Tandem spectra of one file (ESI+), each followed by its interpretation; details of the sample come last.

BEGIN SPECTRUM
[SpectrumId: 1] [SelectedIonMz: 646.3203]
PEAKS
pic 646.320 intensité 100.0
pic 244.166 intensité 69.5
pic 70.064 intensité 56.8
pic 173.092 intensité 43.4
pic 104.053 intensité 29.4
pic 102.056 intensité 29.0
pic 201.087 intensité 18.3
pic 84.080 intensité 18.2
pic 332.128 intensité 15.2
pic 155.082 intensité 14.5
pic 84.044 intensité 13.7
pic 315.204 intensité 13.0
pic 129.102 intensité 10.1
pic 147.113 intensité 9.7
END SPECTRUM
Tentatively CSCCC(NC(=O)C(C)NC(=O)C(N)CCC(=O)O)C(=O)NC(C)C(=O)N1CCCC1C(=O)NC(CCCCN)C(=O)O or a related isomer (C27H47N7O9S, [M+H]+). Observed at 5.5 min.
Peak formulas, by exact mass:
  70.064 = C4H8N+
  84.044 = C4H6NO+
  84.080 = C5H10N+
  102.056 = C4H8NO2+
  104.053 = C4H10NS+
  129.102 = C6H13N2O+
  147.113 = C6H15N2O2+
  155.082 = C7H11N2O2+
  173.092 = C7H13N2O3+
  201.087 = C8H13N2O4+
  244.166 = C11H22N3O3+
  646.320 = C27H48N7O9S+ (precursor)
Candidates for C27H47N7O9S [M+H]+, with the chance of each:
  CSCCC(NC(=O)C(C)NC(=O)C(N)CCC(=O)O)C(=O)NC(C)C(=O)N1CCCC1C(=O)NC(CCCCN)C(=O)O: 58%
  something else: 42%

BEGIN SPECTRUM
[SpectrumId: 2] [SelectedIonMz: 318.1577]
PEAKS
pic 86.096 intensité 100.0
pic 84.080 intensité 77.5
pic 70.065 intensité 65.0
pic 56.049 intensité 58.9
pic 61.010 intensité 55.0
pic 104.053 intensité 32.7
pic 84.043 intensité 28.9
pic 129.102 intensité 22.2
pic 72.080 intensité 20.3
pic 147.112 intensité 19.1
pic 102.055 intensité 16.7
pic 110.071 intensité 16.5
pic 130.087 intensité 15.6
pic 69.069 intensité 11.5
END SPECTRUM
Fragments with one fitting formula: 147.112 C6H15N2O2+, 130.087 C6H12NO2+, 110.071 C5H8N3+, 102.055 C4H8NO2+, 86.096 C5H12N+, 84.080 C5H10N+, 70.065 C4H8N+, 56.049 C3H6N+. Possible markers: 110.071 (histidine immonium), 86.096 (leucine or isoleucine immonium), 84.080 (lysine or pipecolate immonium). No confident formula. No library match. Observed at 6.1 min.

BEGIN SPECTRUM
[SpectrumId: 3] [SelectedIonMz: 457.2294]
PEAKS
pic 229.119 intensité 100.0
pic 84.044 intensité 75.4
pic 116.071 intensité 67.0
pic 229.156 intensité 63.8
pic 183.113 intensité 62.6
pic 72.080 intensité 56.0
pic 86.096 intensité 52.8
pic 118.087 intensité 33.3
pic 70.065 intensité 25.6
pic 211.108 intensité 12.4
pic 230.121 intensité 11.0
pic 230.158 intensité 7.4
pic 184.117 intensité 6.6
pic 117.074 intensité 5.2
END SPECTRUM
Ion formula probably C20H33N4O8+. Observed at 6.2 min.
Peak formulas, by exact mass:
  70.065 = C4H8N+
  72.080 = C4H10N+
  84.044 = C4H6NO+
  86.096 = C5H12N+
  116.071 = C5H10NO2+
  118.087 = C5H12NO2+
  183.113 = C9H15N2O2+
  211.108 = C10H15N2O3+
  229.119 = C10H17N2O4+
  229.156 = C11H21N2O3+

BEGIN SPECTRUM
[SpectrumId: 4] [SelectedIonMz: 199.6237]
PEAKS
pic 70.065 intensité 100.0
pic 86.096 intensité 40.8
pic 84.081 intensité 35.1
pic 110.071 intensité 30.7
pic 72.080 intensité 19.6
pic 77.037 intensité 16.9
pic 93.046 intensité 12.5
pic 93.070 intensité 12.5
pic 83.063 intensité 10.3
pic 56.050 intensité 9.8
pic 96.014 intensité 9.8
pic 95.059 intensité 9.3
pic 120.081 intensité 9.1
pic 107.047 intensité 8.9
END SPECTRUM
No confident formula. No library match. Observed at 5.6 min.

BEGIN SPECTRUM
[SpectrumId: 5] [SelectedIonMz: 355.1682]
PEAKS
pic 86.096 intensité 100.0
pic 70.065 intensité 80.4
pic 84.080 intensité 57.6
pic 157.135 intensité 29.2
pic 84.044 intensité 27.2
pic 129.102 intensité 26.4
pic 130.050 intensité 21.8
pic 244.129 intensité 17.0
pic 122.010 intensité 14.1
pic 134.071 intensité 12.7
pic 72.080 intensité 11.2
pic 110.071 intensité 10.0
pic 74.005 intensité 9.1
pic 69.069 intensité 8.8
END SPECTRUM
Fragments with one fitting formula: 134.071 C7H8N3+, 130.050 C5H8NO3+, 129.102 C6H13N2O+, 110.071 C5H8N3+, 86.096 C5H12N+, 84.080 C5H10N+, 70.065 C4H8N+, 69.069 C5H9+. Possible markers: 86.096 (leucine or isoleucine immonium), 84.080 (lysine or pipecolate immonium), 70.065 (proline immonium). Ranked ion formulas (unconfirmed): C17H27N2O4S+ 0.14. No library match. Observed at 5.5 min.

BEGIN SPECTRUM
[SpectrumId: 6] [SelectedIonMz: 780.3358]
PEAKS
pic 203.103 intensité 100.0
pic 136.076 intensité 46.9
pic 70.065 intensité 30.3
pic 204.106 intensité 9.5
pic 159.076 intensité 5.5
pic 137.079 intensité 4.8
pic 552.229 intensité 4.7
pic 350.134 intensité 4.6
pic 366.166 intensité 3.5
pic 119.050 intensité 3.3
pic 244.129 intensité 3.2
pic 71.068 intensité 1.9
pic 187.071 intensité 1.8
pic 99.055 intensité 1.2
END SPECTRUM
Fragments with one fitting formula: 159.076 C6H11N2O3+, 136.076 C8H10NO+, 70.065 C4H8N+. Possible markers: 136.076 (tyrosine immonium), 70.065 (proline immonium). No confident formula. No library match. Observed at 6.2 min.

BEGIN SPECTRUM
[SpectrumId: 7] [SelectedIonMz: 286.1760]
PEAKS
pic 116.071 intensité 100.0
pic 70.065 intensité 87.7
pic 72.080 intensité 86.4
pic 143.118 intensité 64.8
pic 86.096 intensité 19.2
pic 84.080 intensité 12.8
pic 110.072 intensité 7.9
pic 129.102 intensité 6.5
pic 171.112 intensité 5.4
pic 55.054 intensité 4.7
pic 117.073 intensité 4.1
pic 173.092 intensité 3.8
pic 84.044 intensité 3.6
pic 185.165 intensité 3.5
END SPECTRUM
Tentatively Ala-Val-Pro, CC(N)C(=O)NC(C(=O)N1CCCC1C(=O)O)C(C)C or a related isomer (C13H23N3O4, [M+H]+). Likely class: Carboxylic acids and derivatives. Observed at 5.7 min.
Peak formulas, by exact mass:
  55.054 = C4H7+
  70.065 = C4H8N+
  72.080 = C4H10N+
  84.080 = C5H10N+
  86.096 = C5H12N+
  110.072 = C5H8N3+
  116.071 = C5H10NO2+
  129.102 = C6H13N2O+
  143.118 = C7H15N2O+
  171.112 = C8H15N2O2+
Candidates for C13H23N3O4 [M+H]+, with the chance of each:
  Ala-Val-Pro, CC(N)C(=O)NC(C(=O)N1CCCC1C(=O)O)C(C)C: 50%
  Val-Ala-Pro, CC(NC(=O)C(N)C(C)C)C(=O)N1CCCC1C(=O)O: 4%
  CC(C)CC(N)C(=O)NCC(=O)N1CCCC1C(=O)O: 4%
  something else: 42%

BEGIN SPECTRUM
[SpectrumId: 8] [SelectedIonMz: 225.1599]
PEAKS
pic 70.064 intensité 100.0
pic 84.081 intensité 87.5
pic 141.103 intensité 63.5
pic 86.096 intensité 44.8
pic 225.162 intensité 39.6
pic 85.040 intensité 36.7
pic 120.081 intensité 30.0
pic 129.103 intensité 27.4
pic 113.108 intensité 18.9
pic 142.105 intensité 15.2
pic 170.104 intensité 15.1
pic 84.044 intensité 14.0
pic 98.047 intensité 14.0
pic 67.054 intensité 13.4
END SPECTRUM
Ion formula probably C12H21N2O2+. This scan alone may not settle the call. Observed at 5.7 min.
Peak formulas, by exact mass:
  67.054 = C5H7+
  70.064 = C4H8N+
  84.044 = C4H6NO+
  84.081 = C5H10N+
  85.040 = C3H5N2O+
  86.096 = C5H12N+
  113.108 = C6H13N2+
  120.081 = C8H10N+
  129.103 = C6H13N2O+ (loss of C6H8O)
  141.103 = C7H13N2O+ (loss of C5H8O)
  225.162 = C12H21N2O2+ (precursor)

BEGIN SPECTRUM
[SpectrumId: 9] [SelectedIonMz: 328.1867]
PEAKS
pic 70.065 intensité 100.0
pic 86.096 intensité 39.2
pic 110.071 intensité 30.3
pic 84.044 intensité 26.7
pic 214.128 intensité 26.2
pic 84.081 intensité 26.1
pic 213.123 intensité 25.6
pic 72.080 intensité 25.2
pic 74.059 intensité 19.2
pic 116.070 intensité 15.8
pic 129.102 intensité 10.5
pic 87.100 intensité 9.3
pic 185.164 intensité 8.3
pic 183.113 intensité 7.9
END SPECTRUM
Ion C15H26N3O5+, likely [M+H]+ of C15H25N3O5; structure open. Observed at 6.1 min.
Peak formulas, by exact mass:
  70.065 = C4H8N+
  72.080 = C4H10N+
  74.059 = C3H8NO+
  84.044 = C4H6NO+
  84.081 = C5H10N+
  86.096 = C5H12N+
  110.071 = C5H8N3+
  116.070 = C5H10NO2+
  129.102 = C6H13N2O+
  183.113 = C9H15N2O2+
  213.123 = C10H17N2O3+

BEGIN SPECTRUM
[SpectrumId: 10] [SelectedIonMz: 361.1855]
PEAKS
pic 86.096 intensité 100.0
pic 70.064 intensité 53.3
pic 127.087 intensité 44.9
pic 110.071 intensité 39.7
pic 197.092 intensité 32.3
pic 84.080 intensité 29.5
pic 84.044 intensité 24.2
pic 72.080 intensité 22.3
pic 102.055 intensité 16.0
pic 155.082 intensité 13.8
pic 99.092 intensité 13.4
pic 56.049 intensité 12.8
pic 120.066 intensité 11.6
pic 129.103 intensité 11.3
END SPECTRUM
Fragments with one fitting formula: 155.082 C7H11N2O2+, 129.103 C6H13N2O+, 127.087 C6H11N2O+, 120.066 C4H10NO3+, 110.071 C5H8N3+, 102.055 C4H8NO2+, 99.092 C5H11N2+, 86.096 C5H12N+, 84.080 C5H10N+, 72.080 C4H10N+, 56.049 C3H6N+. Possible markers: 110.071 (histidine immonium), 86.096 (leucine or isoleucine immonium), 84.080 (lysine or pipecolate immonium). No confident formula. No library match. Observed at 5.6 min.

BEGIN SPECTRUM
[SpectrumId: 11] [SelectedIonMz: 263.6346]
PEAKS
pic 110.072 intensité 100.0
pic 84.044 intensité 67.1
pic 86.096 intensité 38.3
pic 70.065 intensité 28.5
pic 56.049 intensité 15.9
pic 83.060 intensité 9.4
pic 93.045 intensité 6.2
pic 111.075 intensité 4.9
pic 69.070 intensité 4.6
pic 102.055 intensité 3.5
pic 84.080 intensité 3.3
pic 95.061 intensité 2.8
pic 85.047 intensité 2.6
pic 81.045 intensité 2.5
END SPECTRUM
Fragments with one fitting formula: 56.049 C3H6N+. No confident formula. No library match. Observed at 5.9 min.

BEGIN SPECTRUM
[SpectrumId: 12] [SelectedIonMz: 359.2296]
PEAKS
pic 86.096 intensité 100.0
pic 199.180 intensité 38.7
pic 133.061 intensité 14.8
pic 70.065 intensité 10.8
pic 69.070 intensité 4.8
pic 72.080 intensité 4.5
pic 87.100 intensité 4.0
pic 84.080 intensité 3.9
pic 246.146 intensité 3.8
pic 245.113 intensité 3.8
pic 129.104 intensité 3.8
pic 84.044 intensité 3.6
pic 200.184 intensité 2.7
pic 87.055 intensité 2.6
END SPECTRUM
Tentatively Ile-Leu-Asn, CCC(C)C(N)C(=O)NC(CC(C)C)C(=O)NC(CC(N)=O)C(=O)O or a related isomer (C16H30N4O5, [M+H]+). Likely class: Polypeptides. Observed at 6.0 min.
Peak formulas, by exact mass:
  69.070 = C5H9+
  70.065 = C4H8N+
  72.080 = C4H10N+
  86.096 = C5H12N+
  133.061 = C4H9N2O3+
  199.180 = C11H23N2O+
Candidates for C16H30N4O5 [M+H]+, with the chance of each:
  Ile-Leu-Asn, CCC(C)C(N)C(=O)NC(CC(C)C)C(=O)NC(CC(N)=O)C(=O)O: 11%
  Leu-Leu-Asn, CC(C)CC(N)C(=O)NC(CC(C)C)C(=O)NC(CC(N)=O)C(=O)O: 6%
  Leu-Ile-Asn, CCC(C)C(NC(=O)C(N)CC(C)C)C(=O)NC(CC(N)=O)C(=O)O: 5%
  Ile-Ile-Asn, CCC(C)C(N)C(=O)NC(C(=O)NC(CC(N)=O)C(=O)O)C(C)CC: 5%
  something else: 73%

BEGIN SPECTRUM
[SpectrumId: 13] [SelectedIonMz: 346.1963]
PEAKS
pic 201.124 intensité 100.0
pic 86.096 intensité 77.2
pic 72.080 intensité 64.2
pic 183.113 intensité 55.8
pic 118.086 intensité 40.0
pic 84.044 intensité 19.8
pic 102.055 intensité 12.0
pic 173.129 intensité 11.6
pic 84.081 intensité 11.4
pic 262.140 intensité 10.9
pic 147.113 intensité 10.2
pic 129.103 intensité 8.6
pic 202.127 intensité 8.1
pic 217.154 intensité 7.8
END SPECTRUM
Tentatively Glu-Val-Val, CC(C)C(NC(=O)C(NC(=O)C(N)CCC(=O)O)C(C)C)C(=O)O or a related isomer (C15H27N3O6, [M+H]+). Observed at 6.1 min.
Peak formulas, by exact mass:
  72.080 = C4H10N+
  84.044 = C4H6NO+
  84.081 = C5H10N+
  86.096 = C5H12N+
  102.055 = C4H8NO2+
  118.086 = C5H12NO2+
  129.103 = C6H13N2O+
  147.113 = C6H15N2O2+
  173.129 = C8H17N2O2+
  183.113 = C9H15N2O2+
  201.124 = C9H17N2O3+
  217.154 = C10H21N2O3+
  262.140 = C10H20N3O5+ (loss of C5H8O)
Candidates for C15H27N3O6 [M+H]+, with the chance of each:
  Glu-Val-Val, CC(C)C(NC(=O)C(NC(=O)C(N)CCC(=O)O)C(C)C)C(=O)O: 58%
  something else: 42%

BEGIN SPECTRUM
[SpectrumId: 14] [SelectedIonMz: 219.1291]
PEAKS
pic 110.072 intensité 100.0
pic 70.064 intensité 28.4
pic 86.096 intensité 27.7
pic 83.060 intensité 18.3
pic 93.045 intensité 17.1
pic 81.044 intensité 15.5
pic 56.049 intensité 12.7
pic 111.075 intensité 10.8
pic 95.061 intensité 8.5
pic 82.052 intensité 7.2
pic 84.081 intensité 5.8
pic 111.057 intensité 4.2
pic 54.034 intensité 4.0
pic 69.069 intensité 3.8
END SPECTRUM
Fragments with one fitting formula: 86.096 C5H12N+, 84.081 C5H10N+, 83.060 C4H7N2+. Possible markers: 86.096 (leucine or isoleucine immonium). No confident formula. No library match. Observed at 5.8 min.

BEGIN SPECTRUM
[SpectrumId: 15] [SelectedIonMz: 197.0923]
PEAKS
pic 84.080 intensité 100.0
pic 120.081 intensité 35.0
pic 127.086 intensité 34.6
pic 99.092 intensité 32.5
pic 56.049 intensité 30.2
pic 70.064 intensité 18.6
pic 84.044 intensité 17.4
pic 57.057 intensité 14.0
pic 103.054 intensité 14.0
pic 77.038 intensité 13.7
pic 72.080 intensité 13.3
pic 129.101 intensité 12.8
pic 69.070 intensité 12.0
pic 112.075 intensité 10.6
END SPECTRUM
Ion C9H13N2O3+, likely [M+H]+ of C9H12N2O3; structure open. This scan alone may not settle the call. Observed at 5.4 min.
Peak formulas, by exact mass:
  56.049 = C3H6N+
  69.070 = C5H9+
  72.080 = C4H10N+
  77.038 = C6H5+
  84.044 = C4H6NO+
  99.092 = C5H11N2+ (loss of C4H2O3)
  103.054 = C8H7+ (loss of CH6N2O3)
  120.081 = C8H10N+ (loss of CH3NO3)

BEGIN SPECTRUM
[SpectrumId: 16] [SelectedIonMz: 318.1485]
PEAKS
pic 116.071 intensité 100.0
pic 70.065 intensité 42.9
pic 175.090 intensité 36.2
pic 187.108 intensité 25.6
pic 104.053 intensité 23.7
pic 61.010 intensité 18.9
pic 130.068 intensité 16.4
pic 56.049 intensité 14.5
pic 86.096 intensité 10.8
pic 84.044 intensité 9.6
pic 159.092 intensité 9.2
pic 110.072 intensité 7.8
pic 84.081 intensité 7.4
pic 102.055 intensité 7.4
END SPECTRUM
Tentatively Met-Ala-Pro, CSCCC(N)C(=O)NC(C)C(=O)N1CCCC1C(=O)O or a related isomer (C13H23N3O4S, [M+H]+). Observed at 5.7 min.
Peak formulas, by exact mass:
  56.049 = C3H6N+
  61.010 = C2H5S+
  70.065 = C4H8N+
  84.044 = C4H6NO+
  84.081 = C5H10N+
  86.096 = C5H12N+
  102.055 = C4H8NO2+
  104.053 = C4H10NS+
  110.072 = C5H8N3+
  116.071 = C5H10NO2+
  130.068 = C6H12NS+
  159.092 = C10H11N2+
  175.090 = C7H15N2OS+
  187.108 = C8H15N2O3+
Candidates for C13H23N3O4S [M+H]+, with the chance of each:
  Met-Ala-Pro, CSCCC(N)C(=O)NC(C)C(=O)N1CCCC1C(=O)O: 60%
  something else: 40%

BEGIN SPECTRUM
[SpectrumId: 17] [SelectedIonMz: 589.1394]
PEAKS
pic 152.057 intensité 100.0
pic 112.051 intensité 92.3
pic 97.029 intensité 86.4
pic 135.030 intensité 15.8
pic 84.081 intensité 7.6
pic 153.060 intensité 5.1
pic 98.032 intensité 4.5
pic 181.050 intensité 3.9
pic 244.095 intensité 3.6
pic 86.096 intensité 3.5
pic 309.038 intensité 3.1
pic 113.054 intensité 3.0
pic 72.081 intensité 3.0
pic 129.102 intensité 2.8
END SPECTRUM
Tentatively Nc1ccn(C2OC(COP(=O)(O)OC3C(CO)OC(n4cnc5c(=O)[nH]c(N)nc54)C3O)C(O)C2O)c(=O)n1 or a related isomer (C19H25N8O12P, [M+H]+). Likely class: Pyrimidine nucleotides. Observed at 5.5 min.
Peak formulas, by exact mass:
  84.081 = C5H10N+
  97.029 = C5H5O2+
  112.051 = C4H6N3O+
  135.030 = C5H3N4O+
  152.057 = C5H6N5O+
Candidates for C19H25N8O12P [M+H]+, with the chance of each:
  Nc1ccn(C2OC(COP(=O)(O)OC3C(CO)OC(n4cnc5c(=O)[nH]c(N)nc54)C3O)C(O)C2O)c(=O)n1: 16%
  Nc1ccn(C2OC(CO)C(OP(=O)(O)OCC3OC(n4cnc5c(=O)[nH]c(N)nc54)C(O)C3O)C2O)c(=O)n1: 6%
  N=c1ccn(C2OC(CO)C(O)C2OP(=O)(O)OCC2OC(n3cnc4c(O)nc(=N)[nH]c43)C(O)C2O)c(O)n1: 3%
  something else: 75%

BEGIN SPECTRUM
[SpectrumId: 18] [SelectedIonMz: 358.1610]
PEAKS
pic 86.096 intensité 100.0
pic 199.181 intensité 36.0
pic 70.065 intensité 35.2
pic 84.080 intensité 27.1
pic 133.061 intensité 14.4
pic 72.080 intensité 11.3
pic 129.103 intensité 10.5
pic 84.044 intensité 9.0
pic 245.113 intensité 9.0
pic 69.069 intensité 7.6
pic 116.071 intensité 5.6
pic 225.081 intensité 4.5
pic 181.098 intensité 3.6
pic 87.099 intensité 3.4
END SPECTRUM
Ion formula probably C15H24N3O7+. Another ion of the same compound would help confirm this. Observed at 6.1 min.
Peak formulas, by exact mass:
  70.065 = C4H8N+
  72.080 = C4H10N+
  84.044 = C4H6NO+
  84.080 = C5H10N+
  86.096 = C5H12N+
  116.071 = C5H10NO2+
  129.103 = C6H13N2O+
  133.061 = C4H9N2O3+
  245.113 = C10H17N2O5+

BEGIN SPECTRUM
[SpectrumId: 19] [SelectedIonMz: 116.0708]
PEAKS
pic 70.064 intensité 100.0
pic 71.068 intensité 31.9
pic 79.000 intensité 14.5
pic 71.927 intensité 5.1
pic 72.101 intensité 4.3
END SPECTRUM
The ion is C5H10NO2+. Possibly formed in the source. Observed at 5.6 min.

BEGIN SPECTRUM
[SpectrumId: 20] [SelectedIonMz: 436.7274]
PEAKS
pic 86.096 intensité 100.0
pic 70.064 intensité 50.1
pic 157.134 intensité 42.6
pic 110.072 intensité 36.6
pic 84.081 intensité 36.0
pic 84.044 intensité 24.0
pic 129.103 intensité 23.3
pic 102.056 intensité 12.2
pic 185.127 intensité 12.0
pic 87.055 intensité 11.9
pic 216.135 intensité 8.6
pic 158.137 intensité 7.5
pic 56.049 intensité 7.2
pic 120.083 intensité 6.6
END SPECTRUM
Fragments with one fitting formula: 157.134 C8H17N2O+, 87.055 C3H7N2O+, 86.096 C5H12N+, 84.081 C5H10N+, 84.044 C4H6NO+. Possible markers: 86.096 (leucine or isoleucine immonium), 84.081 (lysine or pipecolate immonium), 84.044 (glutamate or glutamine fragment). No confident formula. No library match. Observed at 5.7 min.

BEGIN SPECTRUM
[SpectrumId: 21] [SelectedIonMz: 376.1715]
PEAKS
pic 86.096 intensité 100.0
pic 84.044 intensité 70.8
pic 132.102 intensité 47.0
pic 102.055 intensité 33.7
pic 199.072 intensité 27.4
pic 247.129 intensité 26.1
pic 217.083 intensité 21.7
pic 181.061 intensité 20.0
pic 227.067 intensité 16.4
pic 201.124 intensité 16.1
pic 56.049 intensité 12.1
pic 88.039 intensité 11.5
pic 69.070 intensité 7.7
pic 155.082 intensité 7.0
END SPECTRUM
Tentatively Glu-Asp-Ile, CCC(C)C(NC(=O)C(CC(=O)O)NC(=O)C(N)CCC(=O)O)C(=O)O or a related isomer (C15H25N3O8, [M+H]+). Observed at 6.0 min.
Peak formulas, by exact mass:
  56.049 = C3H6N+
  69.070 = C5H9+
  84.044 = C4H6NO+
  86.096 = C5H12N+
  88.039 = C3H6NO2+
  102.055 = C4H8NO2+
  132.102 = C6H14NO2+
  155.082 = C7H11N2O2+
  181.061 = C8H9N2O3+
  199.072 = C8H11N2O4+
  201.124 = C9H17N2O3+
  217.083 = C8H13N2O5+
  227.067 = C9H11N2O5+
  247.129 = C10H19N2O5+
Candidates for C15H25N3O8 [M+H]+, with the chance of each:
  Glu-Asp-Ile, CCC(C)C(NC(=O)C(CC(=O)O)NC(=O)C(N)CCC(=O)O)C(=O)O: 28%
  Glu-Asp-Leu, CC(C)CC(NC(=O)C(CC(=O)O)NC(=O)C(N)CCC(=O)O)C(=O)O: 5%
  something else: 67%

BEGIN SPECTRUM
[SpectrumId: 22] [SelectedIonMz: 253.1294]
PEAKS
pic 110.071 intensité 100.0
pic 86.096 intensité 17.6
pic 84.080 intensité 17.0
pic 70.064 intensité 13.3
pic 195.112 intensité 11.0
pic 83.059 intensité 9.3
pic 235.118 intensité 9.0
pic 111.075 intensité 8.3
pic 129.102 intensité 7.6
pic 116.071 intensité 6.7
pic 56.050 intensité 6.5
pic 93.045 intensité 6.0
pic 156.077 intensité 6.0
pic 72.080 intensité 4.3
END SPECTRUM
Tentatively Histidylproline, NC(Cc1c[nH]cn1)C(=O)N1CCCC1C(=O)O or a related isomer (C11H16N4O3, [M+H]+). Likely class: Carboxylic acids and derivatives. Observed at 5.4 min.
Peak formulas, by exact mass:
  56.050 = C3H6N+
  70.064 = C4H8N+
  72.080 = C4H10N+
  84.080 = C5H10N+
  86.096 = C5H12N+
  93.045 = C5H5N2+
  110.071 = C5H8N3+
  116.071 = C5H10NO2+
  129.102 = C6H13N2O+
  156.077 = C6H10N3O2+ (loss of C5H7NO)
  195.112 = C10H15N2O2+ (loss of CH2N2O)
Candidates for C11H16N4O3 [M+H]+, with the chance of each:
  Histidylproline, NC(Cc1c[nH]cn1)C(=O)N1CCCC1C(=O)O: 45%
  Pro-His, O=C(O)C(Cc1cnc[nH]1)NC(=O)C1CCCN1: 5%
  something else: 50%

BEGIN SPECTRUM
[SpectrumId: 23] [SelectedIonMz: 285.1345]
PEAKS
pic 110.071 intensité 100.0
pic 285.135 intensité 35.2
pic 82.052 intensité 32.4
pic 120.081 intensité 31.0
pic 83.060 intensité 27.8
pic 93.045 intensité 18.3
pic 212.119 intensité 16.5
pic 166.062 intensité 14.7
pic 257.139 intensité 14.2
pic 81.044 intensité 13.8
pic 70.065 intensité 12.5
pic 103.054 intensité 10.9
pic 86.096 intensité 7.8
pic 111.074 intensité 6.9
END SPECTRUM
Tentatively CYCLO(-HIS-PHE), O=C1NC(Cc2cnc[nH]2)C(=O)NC1Cc1ccccc1 or a related isomer (C15H16N4O2, [M+H]+). Observed at 6.1 min.
Peak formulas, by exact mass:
  70.065 = C4H8N+
  81.044 = C4H5N2+
  83.060 = C4H7N2+
  86.096 = C5H12N+
  93.045 = C5H5N2+
  103.054 = C8H7+
  110.071 = C5H8N3+
  120.081 = C8H10N+
  166.062 = C7H8N3O2+
  212.119 = C13H14N3+ (loss of C2H3NO2)
  257.139 = C14H17N4O+ (loss of CO)
  285.135 = C15H17N4O2+ (precursor)
Candidates, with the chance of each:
  CYCLO(-HIS-PHE), O=C1NC(Cc2cnc[nH]2)C(=O)NC1Cc1ccccc1 as [M+H]+: 65%
  Phe-his, NC(Cc1ccccc1)C(=O)NC(Cc1cnc[nH]1)C(=O)O as [M+H-H2O]+: 5%
  something else: 30%

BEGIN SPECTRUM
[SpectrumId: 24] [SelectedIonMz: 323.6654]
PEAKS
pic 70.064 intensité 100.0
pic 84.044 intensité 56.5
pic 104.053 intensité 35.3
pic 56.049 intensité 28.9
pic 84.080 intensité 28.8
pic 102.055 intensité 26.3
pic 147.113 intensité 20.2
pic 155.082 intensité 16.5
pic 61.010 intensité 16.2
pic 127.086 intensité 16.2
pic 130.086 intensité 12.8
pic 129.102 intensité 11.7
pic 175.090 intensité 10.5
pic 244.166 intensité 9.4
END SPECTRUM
Fragments with one fitting formula: 102.055 C4H8NO2+, 84.080 C5H10N+, 84.044 C4H6NO+. Possible markers: 84.080 (lysine or pipecolate immonium), 84.044 (glutamate or glutamine fragment). No confident formula. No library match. Observed at 5.5 min.

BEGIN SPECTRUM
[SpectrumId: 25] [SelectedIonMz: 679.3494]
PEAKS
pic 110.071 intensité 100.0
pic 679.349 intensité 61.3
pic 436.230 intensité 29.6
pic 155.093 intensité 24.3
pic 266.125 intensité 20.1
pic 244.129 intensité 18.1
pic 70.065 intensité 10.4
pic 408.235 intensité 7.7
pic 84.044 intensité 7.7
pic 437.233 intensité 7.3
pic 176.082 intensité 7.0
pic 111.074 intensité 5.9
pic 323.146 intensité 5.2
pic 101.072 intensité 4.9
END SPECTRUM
Fragments with one fitting formula: 110.071 C5H8N3+, 84.044 C4H6NO+, 70.065 C4H8N+. Possible markers: 110.071 (histidine immonium). No confident formula. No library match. Observed at 6.1 min.

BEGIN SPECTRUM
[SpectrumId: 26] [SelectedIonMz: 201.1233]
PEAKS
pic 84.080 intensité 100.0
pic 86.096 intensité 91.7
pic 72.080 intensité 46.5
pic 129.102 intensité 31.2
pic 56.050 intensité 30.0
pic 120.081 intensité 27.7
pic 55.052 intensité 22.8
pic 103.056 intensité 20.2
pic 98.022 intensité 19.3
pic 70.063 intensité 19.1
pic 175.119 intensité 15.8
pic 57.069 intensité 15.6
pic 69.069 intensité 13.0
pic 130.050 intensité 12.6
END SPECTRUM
Ion C9H17N2O3+, likely [M+H]+ of C9H16N2O3; structure open. Observed at 5.5 min.
Peak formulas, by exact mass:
  56.050 = C3H6N+
  57.069 = C4H9+
  69.069 = C5H9+
  72.080 = C4H10N+
  84.080 = C5H10N+
  86.096 = C5H12N+
  120.081 = C8H10N+ (loss of CH7NO3)
  129.102 = C6H13N2O+ (loss of C3H4O2)
  130.050 = C5H8NO3+ (loss of C4H9N)

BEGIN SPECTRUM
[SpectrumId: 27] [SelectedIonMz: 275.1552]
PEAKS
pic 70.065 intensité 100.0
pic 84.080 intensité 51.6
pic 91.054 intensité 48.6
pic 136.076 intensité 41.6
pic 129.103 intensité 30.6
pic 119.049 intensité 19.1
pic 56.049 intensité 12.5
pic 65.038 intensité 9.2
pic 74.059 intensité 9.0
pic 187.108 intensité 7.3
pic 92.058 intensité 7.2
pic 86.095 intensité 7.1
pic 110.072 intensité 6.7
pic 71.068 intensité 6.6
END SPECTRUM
Fragments with one fitting formula: 129.103 C6H13N2O+, 110.072 C5H8N3+, 91.054 C7H7+, 84.080 C5H10N+, 70.065 C4H8N+. Possible markers: 91.054 (benzyl or tropylium), 84.080 (lysine or pipecolate immonium), 70.065 (proline immonium). Ranked ion formulas (unconfirmed): C19H19N2+ 0.10. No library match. Observed at 5.4 min.

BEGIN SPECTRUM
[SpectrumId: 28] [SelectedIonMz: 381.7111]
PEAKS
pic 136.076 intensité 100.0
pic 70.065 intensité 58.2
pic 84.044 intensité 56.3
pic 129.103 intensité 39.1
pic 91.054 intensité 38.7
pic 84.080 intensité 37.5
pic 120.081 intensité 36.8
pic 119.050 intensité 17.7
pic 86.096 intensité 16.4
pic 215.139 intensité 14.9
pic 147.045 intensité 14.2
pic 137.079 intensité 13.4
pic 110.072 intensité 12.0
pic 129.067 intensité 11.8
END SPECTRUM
Fragments with one fitting formula: 136.076 C8H10NO+, 129.103 C6H13N2O+, 120.081 C8H10N+, 110.072 C5H8N3+, 91.054 C7H7+, 86.096 C5H12N+, 84.080 C5H10N+, 84.044 C4H6NO+, 70.065 C4H8N+. Possible markers: 136.076 (tyrosine immonium), 120.081 (phenylalanine immonium), 91.054 (benzyl or tropylium). No confident formula. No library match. Observed at 5.9 min.

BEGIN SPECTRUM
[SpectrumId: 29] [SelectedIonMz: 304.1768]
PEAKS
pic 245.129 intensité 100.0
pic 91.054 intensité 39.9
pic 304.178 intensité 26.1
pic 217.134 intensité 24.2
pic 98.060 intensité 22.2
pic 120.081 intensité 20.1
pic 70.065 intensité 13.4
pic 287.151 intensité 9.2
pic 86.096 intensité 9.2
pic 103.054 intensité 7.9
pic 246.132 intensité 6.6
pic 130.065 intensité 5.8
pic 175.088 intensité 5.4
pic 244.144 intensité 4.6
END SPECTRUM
Likely N=C(N)NCCCC1NC(=O)C(Cc2ccccc2)NC1=O or a close isomer (C15H21N5O2, [M+H]+). Observed at 6.2 min.
Peak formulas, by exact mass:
  70.065 = C4H8N+
  86.096 = C5H12N+
  91.054 = C7H7+
  98.060 = C5H8NO+
  103.054 = C8H7+
  120.081 = C8H10N+
  130.065 = C9H8N+
  175.088 = C10H11N2O+
  217.134 = C13H17N2O+ (loss of C2H5N3O)
  244.144 = C14H18N3O+ (loss of CH4N2O)
  245.129 = C14H17N2O2+ (loss of CH5N3)
  287.151 = C15H19N4O2+ (loss of NH3)
  304.178 = C15H22N5O2+ (precursor)
Candidates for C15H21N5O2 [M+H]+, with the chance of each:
  N=C(N)NCCCC1NC(=O)C(Cc2ccccc2)NC1=O: 73%
  something else: 27%

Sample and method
Sample origin: Pseudomonas aeruginosa
Instrument: timsTOF Pro
Sample: extract: methanol; material: bacterial cell pellet; method: reversed-phase C18 LC-MS, ESI positive, timsTOF Pro; time: grown to OD600 about 2; strain: isolate ESP046; medium: LB medium
Data set: Pseudomonas aeruginosa clinical isolates
Keywords: Pseudomonas aeruginosa
